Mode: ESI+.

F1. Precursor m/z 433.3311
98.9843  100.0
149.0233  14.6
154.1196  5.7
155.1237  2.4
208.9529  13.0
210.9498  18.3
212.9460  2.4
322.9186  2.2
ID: Ion formula probably C27H45O4+. This scan alone may not settle the call. Much of the strong signal is not assigned to this ion. RT 89.9 min.

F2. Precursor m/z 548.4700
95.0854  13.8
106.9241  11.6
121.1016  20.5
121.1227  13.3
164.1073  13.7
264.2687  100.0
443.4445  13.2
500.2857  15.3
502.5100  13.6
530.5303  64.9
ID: By mass alone: 121.1016 C9H13+, 95.0854 C7H11+. No confident formula. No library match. RT 89.9 min.

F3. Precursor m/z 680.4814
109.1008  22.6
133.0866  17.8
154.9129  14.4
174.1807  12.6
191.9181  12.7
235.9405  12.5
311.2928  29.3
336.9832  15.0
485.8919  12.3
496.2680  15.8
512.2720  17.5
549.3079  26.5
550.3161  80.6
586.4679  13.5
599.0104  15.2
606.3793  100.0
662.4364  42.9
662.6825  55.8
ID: By mass alone: 133.0866 C6H13O3+, 109.1008 C8H13+. Commonly read as 133.0866 (polyethylene glycol unit), though other structures fit. No confident formula. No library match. RT 90.0 min.

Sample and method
Species: Mus musculus; MERS coronavirus
Acquired on: LTQ Orbitrap Velos
Preparation in this study: MPLEx chloroform/methanol extraction of lung homogenate; lipid (organic) phase analysed by LC-MS/MS on an LTQ Orbitrap Velos, positive mode, HSS T3 column.
Study design: Lipidomics of lungs from hDPP4 transgenic mice infected with mouse-adapted icMERS-CoV at two doses, compared with mock-infected controls, sampled on days 2, 4 and 7. The study is part of a multi-omics compendium of host responses to viral infection.
This injection: treatment: icMERS-CoV MA1 infection, 5x10^6 pfu; material: lung; method: lipidomics LC-MS/MS positive mode, LTQ Orbitrap Velos, HSS T3; strain: C57BL/6J-hDPP4; dose: 5x10^6 pfu; time: day 7
Project: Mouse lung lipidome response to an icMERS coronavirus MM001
